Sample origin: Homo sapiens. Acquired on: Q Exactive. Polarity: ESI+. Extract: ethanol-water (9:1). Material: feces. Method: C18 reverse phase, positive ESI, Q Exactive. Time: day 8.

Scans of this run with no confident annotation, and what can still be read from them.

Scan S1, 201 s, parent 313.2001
ions = [(81.070, 35, "C6H9+"), (83.086, 31, "C6H11+"), (95.086, 31, "C7H11+"), (97.101, 73, "C7H13+"), (107.086, 34, "C8H11+"), (125.096, 100, "C8H13O+ loss of C9H16O4"), (137.060, 26, "C8H9O2+ loss of C9H20O3"), (189.112, 76, "C9H17O4+ loss of C8H12O"), (277.180, 30, "C17H25O3+ loss of 2 H2O"), (277.216, 35)]
Tentative composition C17H29O5+. Estimated probability 0.88.

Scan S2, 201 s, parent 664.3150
ions = [(83.049, 44, "C5H7O+"), (95.049, 88, "C6H7O+"), (129.070, 18, "C10H9+"), (131.086, 18, "C10H11+"), (143.086, 22, "C11H11+"), (169.101, 72, "C13H13+"), (185.133, 41, "C14H17+"), (209.133, 27, "C16H17+"), (227.144, 100, "C16H19O+"), (287.164, 40, "C18H23O3+")]
Ion C30H50NO15+, likely [M+NH4]+ of C30H46O15; structure open. A better scan would help confirm this. Estimated probability 0.82.

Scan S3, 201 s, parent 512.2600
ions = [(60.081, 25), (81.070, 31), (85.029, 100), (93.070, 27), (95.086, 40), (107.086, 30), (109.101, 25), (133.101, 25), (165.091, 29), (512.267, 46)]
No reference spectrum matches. No formula scored well. Low-mass fragments fit 133.101 C10H13+, 109.101 C8H13+, 107.086 C8H11+, 95.086 C7H11+, 93.070 C7H9+, 85.029 C4H5O2+, 81.070 C6H9+, 60.081 C3H10N+.

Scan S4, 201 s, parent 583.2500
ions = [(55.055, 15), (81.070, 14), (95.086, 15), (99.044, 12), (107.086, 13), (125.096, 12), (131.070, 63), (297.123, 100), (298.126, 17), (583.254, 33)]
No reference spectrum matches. No formula scored well. Low-mass fragments fit 107.086 C8H11+, 95.086 C7H11+, 81.070 C6H9+, 55.055 C4H7+.

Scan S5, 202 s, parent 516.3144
ions = [(81.070, 66, "C6H9+"), (93.070, 71, "C7H9+"), (95.086, 84, "C7H11+"), (99.044, 82, "C5H7O2+"), (107.086, 92, "C8H11+"), (109.101, 58, "C8H13+"), (121.101, 57, "C9H13+"), (125.096, 100, "C8H13O+"), (149.096, 63, "C10H13O+"), (227.128, 87, "C12H19O4+")]
Tentative composition C26H46NO9+. Estimated probability 0.51.
Candidates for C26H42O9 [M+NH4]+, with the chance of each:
- Pseudomonic acid D, CC(=CC(=O)OCCCCC=CCCC(=O)O)CC1OCC(CC2OC2C(C)C(C)O)C(O)C1O 0.43
- none of these 0.57

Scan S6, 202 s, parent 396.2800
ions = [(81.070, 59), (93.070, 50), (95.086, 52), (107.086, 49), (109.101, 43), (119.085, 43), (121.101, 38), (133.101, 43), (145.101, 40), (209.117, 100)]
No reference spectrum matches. No formula scored well. Low-mass fragments fit 145.101 C11H13+, 133.101 C10H13+, 121.101 C9H13+, 119.085 C9H11+, 109.101 C8H13+, 107.086 C8H11+, 95.086 C7H11+, 93.070 C7H9+, 81.070 C6H9+.

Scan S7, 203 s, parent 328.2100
ions = [(81.070, 66, "C6H9+"), (89.060, 86), (93.070, 53, "C7H9+"), (95.086, 65, "C7H11+"), (99.044, 100, "C5H7O2+"), (107.086, 67, "C8H11+"), (123.080, 55, "C8H11O+"), (125.096, 68, "C8H13O+"), (275.200, 82), (293.211, 58)]
Ion C17H30NO5+, likely [M+NH4]+ of C17H26O5; structure open. Estimated probability 0.78.

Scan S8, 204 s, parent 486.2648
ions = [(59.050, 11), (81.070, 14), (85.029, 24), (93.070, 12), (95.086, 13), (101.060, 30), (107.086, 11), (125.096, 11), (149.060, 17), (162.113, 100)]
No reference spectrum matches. Tentative formulas, best first: C31H36NO4+, score 0.27. Low-mass fragments fit 107.086 C8H11+, 95.086 C7H11+, 93.070 C7H9+, 85.029 C4H5O2+, 81.070 C6H9+, 59.050 C3H7O+.

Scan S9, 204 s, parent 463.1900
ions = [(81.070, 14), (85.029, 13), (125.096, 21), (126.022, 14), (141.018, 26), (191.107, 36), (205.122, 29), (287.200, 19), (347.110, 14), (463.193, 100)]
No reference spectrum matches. Tentative formulas, best first: C23H31N2O6S+, score 0.12. Low-mass fragments fit 85.029 C4H5O2+, 81.070 C6H9+.

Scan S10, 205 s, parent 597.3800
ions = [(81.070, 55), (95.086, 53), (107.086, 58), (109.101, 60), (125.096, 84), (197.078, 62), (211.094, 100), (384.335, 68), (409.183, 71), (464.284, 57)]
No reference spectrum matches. No formula scored well. Low-mass fragments fit 109.101 C8H13+, 107.086 C8H11+, 95.086 C7H11+, 81.070 C6H9+.

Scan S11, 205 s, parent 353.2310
ions = [(81.070, 8, "C6H9+"), (93.070, 23, "C7H9+"), (95.086, 10, "C7H11+"), (99.081, 10, "C6H11O+"), (107.086, 7, "C8H11+"), (149.060, 20, "C9H9O2+"), (290.211, 6), (294.242, 8), (335.220, 8, "C18H32NaO4+ loss of H2O"), (353.230, 100, "C18H34NaO5+ (precursor)")]
Tentative composition C18H34NaO5+. Estimated probability 0.79.

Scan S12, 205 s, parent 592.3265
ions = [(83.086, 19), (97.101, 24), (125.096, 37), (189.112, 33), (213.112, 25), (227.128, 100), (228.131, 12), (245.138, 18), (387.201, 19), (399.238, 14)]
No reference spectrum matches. Tentative formulas, best first: C28H51NO10P+, score 0.11. Low-mass fragments fit 97.101 C7H13+, 83.086 C6H11+.

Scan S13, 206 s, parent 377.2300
ions = [(72.081, 100), (95.086, 27, "C7H11+"), (99.080, 27, "C6H11O+"), (107.086, 22, "C8H11+"), (121.101, 25, "C9H13+"), (125.096, 32, "C8H13O+"), (173.117, 59, "C9H17O3+"), (189.112, 27, "C9H17O4+ loss of C11H17NaO"), (245.138, 23, "C12H21O5+ loss of C8H13Na"), (377.231, 44, "C20H34NaO5+ (precursor)")]
Ion C20H34NaO5+, likely [M+Na]+ of C20H34O5; structure open. A better scan would help confirm this. Estimated probability 0.71.

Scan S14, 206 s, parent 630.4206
ions = [(81.070, 19, "C6H9+"), (95.086, 17, "C7H11+"), (109.101, 22, "C8H13+"), (127.112, 34, "C8H15O+"), (141.018, 39, "C6H5O4+"), (255.211, 16, "C19H27+"), (365.320, 48), (366.324, 14), (383.331, 100), (384.335, 32)]
Ion C33H60NO10+, likely [M+NH4]+ of C33H56O10; structure open. Likely class: Steroids and steroid derivatives. Estimated probability 0.93.

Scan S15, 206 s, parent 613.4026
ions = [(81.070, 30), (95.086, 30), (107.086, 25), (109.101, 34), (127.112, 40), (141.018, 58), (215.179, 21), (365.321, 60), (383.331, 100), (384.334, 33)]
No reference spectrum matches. No formula scored well. Low-mass fragments fit 109.101 C8H13+, 107.086 C8H11+, 95.086 C7H11+, 81.070 C6H9+.
